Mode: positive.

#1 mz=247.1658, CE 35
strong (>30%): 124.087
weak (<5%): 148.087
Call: Assigned ions: 148.087 C8H10N3+, 124.087 C6H10N3+. Best ion formula, uncertain: C12H19N6+. (p = 0.74). Observed at 27.7 min.

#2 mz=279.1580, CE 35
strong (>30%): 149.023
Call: Ion C16H23O4+, likely [M+H]+ of C16H22O4; structure open. Class: Benzene and substituted derivatives. (p = 0.76). Observed at 27.9 min.
Ranked candidates for C16H22O4 [M+H]+: Dibutyl phthalate, CCCCOC(=O)c1ccccc1C(=O)OCCCC, p=0.27; Diisobutyl phthalate, CC(C)COC(=O)c1ccccc1C(=O)OCC(C)C, p=0.06; MEHP, CCCCC(CC)COC(=O)c1ccccc1C(=O)O, p=0.03; Octyl hydrogen phthalate, CCCCCCCCOC(=O)c1ccccc1C(=O)O, p=0.03; something else, p=0.61

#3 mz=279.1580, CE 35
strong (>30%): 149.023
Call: [M+H]+ of C16H22O4; best candidate, uncertain: MEHP, CCCCC(CC)COC(=O)c1ccccc1C(=O)O. Class: Benzene and substituted derivatives. (p = 0.65). Observed at 27.5 min.
Ranked candidates for C16H22O4 [M+H]+: MEHP, CCCCC(CC)COC(=O)c1ccccc1C(=O)O, p=0.65; Octyl hydrogen phthalate, CCCCCCCCOC(=O)c1ccccc1C(=O)O, p=0.04; something else, p=0.31

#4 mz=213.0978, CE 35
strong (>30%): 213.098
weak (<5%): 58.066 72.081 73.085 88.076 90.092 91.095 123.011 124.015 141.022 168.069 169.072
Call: The ion is C7H18NO4S+. Class: Organic sulfonic acids and derivatives. What was isolated is the M+1 isotope of that ion. (p = 0.98). Observed at 27.6 min.

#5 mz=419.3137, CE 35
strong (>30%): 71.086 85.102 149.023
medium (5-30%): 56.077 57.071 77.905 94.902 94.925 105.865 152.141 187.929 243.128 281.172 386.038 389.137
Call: Best ion formula, uncertain: C26H43O4+. This spectrum alone may not be enough to confirm it. (p = 0.81). Observed at 27.3 min.
Ranked candidates for C26H42O4 [M+H]+: Diisononyl phthalate, CC(C)CCCCCCOC(=O)c1ccccc1C(=O)OCCCCCCC(C)C, p=0.22; Maxacalcitol, C=C1C(=CC=C2CCCC3(C)C2CCC3C(C)OCCC(C)(C)O)CC(O)CC1O, p=0.17; Bis(3,5,5-trimethylhexyl) phthalate, CC(CCOC(=O)c1ccccc1C(=O)OCCC(C)CC(C)(C)C)CC(C)(C)C, p=0.06; Dinonyl phthalate, CCCCCCCCCOC(=O)c1ccccc1C(=O)OCCCCCCCCC, p=0.05; CC(C)CCCCCCCOC(=O)c1ccccc1C(=O)OCCCCCC(C)C, p=0.03; something else, p=0.47

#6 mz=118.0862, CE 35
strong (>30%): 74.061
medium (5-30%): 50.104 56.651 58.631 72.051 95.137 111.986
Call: Best ion formula, uncertain: C5H12NO2+. (p = 0.75). Observed at 27.7 min.

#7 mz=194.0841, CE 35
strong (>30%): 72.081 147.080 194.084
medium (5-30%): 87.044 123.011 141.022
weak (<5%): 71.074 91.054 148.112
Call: Ion C7H16NO3S+, likely [M+H-H2O]+ of C7H17NO4S; structure open. This scan alone may not settle the call. (p = 0.71). Observed at 27.8 min.
Ranked candidates for C7H17NO4S [M+H-H2O]+: 3-[2-hydroxypropyl(methyl)amino]propane-1-sulfonic acid, CC(O)CN(C)CCCS(=O)(=O)O, p=0.32; something else, p=0.68

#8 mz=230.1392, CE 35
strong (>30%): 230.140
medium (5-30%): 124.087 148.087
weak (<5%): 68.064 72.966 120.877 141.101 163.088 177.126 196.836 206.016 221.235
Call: The ion is C12H16N5+. This scan alone may not settle the call. (p = 0.98). Observed at 27.4 min.

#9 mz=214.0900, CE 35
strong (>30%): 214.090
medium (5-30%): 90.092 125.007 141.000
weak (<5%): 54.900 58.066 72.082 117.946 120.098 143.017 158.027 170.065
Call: Losses from the precursor: C4H8 to 158.027. Small ions: 90.092 C4H12NO+, 72.082 C4H10N+, 58.066 C3H8N+. Observed at 28.0 min.

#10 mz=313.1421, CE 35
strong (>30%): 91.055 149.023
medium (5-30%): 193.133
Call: Assigned ions: 149.023 C8H5O3+, 91.055 C7H7+. Likely Benzyl butyl phthalate, CCCCOC(=O)c1ccccc1C(=O)OCc1ccccc1 or a close isomer (C19H20O4, [M+H]+). Class: Benzene and substituted derivatives. (p = 0.86). Observed at 27.6 min.
Ranked candidates for C19H20O4 [M+H]+: Benzyl butyl phthalate, CCCCOC(=O)c1ccccc1C(=O)OCc1ccccc1, p=0.86; something else, p=0.14

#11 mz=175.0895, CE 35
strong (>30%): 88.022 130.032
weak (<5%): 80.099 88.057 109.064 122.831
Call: Fragments: 130.032 C5H8NOS+, 109.064 C7H9O+, 88.022 C3H6NS+. Ion C7H15N2OS+, likely [M+H]+ of C7H14N2OS; structure open. (p = 0.76). Observed at 27.4 min.
Ranked candidates for C7H14N2OS [M+H]+: N,N-dimethylmorpholine-4-carbothioamide, CN(C)C(=S)N1CCOCC1, p=0.11; something else, p=0.89

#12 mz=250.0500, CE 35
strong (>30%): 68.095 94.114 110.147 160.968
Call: Best ion formula, uncertain: C7H17KNO4S+. This ion alone may not settle the call. Some main peaks are unassigned, so the spectrum may be mixed. Observed at 28.0 min.

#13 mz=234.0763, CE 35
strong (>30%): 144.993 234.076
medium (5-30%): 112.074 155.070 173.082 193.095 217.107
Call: Main product ions: 144.993 C3H6NaO3S+, 112.074 C4H11NNaO+. [M+Na]+ of C7H17NO4S; best candidate, uncertain: C[N+](C)(CCO)CCCS(=O)(=O)[O-]. Class: Organic sulfonic acids and derivatives. (p = 0.58). Observed at 27.5 min.
Ranked candidates for C7H17NO4S [M+Na]+: C[N+](C)(CCO)CCCS(=O)(=O)[O-], p=0.58; something else, p=0.42

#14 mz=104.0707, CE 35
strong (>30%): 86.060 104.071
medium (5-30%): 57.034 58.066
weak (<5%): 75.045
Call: Main product ions: 86.060 C4H8NO+, 58.066 C3H8N+, 57.034 C3H5O+. [M+H]+ of C4H9NO2; best candidate, uncertain: 3-aminoisobutanoic acid, CC(CN)C(=O)O. (p = 0.62). Observed at 27.4 min.
Ranked candidates for C4H9NO2 [M+H]+: 3-aminoisobutanoic acid, CC(CN)C(=O)O, p=0.62; something else, p=0.38

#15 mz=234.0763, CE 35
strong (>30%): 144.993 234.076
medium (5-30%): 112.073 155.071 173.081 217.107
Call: Assigned ions: 144.993 C3H6NaO3S+, 112.073 C4H11NNaO+. [M+Na]+ of C7H17NO4S; best candidate, uncertain: C[N+](C)(CCO)CCCS(=O)(=O)[O-]. Class: Organic sulfonic acids and derivatives. (p = 0.59). Observed at 27.9 min.
Ranked candidates for C7H17NO4S [M+Na]+: C[N+](C)(CCO)CCCS(=O)(=O)[O-], p=0.59; something else, p=0.41

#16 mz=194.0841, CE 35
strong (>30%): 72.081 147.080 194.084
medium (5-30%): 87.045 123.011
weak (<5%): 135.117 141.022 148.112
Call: Ion C7H16NO3S+, likely [M+H-H2O]+ of C7H17NO4S; structure open. This scan alone may not settle the call. (p = 0.71). Observed at 27.4 min.
Ranked candidates for C7H17NO4S [M+H-H2O]+: 3-[2-hydroxypropyl(methyl)amino]propane-1-sulfonic acid, CC(O)CN(C)CCCS(=O)(=O)O, p=0.32; something else, p=0.68

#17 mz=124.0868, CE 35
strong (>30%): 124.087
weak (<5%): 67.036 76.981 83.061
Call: Best ion formula, uncertain: C6H10N3+. Possibly formed in the source. (p = 0.85). Observed at 27.8 min.

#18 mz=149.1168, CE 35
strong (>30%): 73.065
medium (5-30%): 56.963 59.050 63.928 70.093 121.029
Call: The ion is C7H17O3+. This scan alone may not settle the call. (p = 0.97). Observed at 27.5 min.

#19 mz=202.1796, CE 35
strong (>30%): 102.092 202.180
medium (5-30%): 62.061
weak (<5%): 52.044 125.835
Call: Fragment formulas: 102.092 C5H12NO+, 62.061 C2H8NO+. Likely 4-Hydroxy-1-(2-hydroxyethyl)-2,2,6,6-tetramethylpiperidine, CC1(C)CC(O)CC(C)(C)N1CCO (C11H23NO2, [M+H]+). (p = 0.77). Observed at 27.5 min.
Ranked candidates for C11H23NO2 [M+H]+: 4-Hydroxy-1-(2-hydroxyethyl)-2,2,6,6-tetramethylpiperidine, CC1(C)CC(O)CC(C)(C)N1CCO, p=0.77; something else, p=0.23

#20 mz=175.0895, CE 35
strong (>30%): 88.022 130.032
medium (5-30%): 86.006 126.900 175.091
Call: Fragments: 130.032 C5H8NOS+, 88.022 C3H6NS+, 86.006 C3H4NS+. [M+H]+ of C7H14N2OS; best candidate, uncertain: N,N-dimethylmorpholine-4-carbothioamide, CN(C)C(=S)N1CCOCC1. (p = 0.59). Observed at 27.8 min.
Ranked candidates for C7H14N2OS [M+H]+: N,N-dimethylmorpholine-4-carbothioamide, CN(C)C(=S)N1CCOCC1, p=0.59; something else, p=0.41

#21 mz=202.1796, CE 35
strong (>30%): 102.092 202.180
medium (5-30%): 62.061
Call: Fragment formulas: 102.092 C5H12NO+, 62.061 C2H8NO+. Likely 4-Hydroxy-1-(2-hydroxyethyl)-2,2,6,6-tetramethylpiperidine, CC1(C)CC(O)CC(C)(C)N1CCO or a close isomer (C11H23NO2, [M+H]+). (p = 0.74). Observed at 27.9 min.
Ranked candidates for C11H23NO2 [M+H]+: 4-Hydroxy-1-(2-hydroxyethyl)-2,2,6,6-tetramethylpiperidine, CC1(C)CC(O)CC(C)(C)N1CCO, p=0.35; something else, p=0.65

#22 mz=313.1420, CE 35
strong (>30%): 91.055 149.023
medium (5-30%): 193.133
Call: Peaks explained: 149.023 C8H5O3+, 91.055 C7H7+. Likely Benzyl butyl phthalate, CCCCOC(=O)c1ccccc1C(=O)OCc1ccccc1 or a close isomer (C19H20O4, [M+H]+). Class: Benzene and substituted derivatives. (p = 0.86). Observed at 28.0 min.
Ranked candidates for C19H20O4 [M+H]+: Benzyl butyl phthalate, CCCCOC(=O)c1ccccc1C(=O)OCc1ccccc1, p=0.86; something else, p=0.14

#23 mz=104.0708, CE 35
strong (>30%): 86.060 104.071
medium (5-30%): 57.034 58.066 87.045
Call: Fragments: 87.045 C4H7O2+, 86.060 C4H8NO+, 57.034 C3H5O+. [M+H]+ of C4H9NO2; best candidate, uncertain: 3-aminoisobutanoic acid, CC(CN)C(=O)O. (p = 0.62). Observed at 27.7 min.
Ranked candidates for C4H9NO2 [M+H]+: 3-aminoisobutanoic acid, CC(CN)C(=O)O, p=0.62; something else, p=0.38

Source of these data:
Organism or sample type: Mus musculus
Acquired on: Thermo Q Exactive Orbitrap
Health: normal pregnancy (euglycemic)
Time: embryonic day 15
Genotype: wild type dam
Treatment: 13C-glucose infusion of dam for 3 hours
Material: fetal brain
Project: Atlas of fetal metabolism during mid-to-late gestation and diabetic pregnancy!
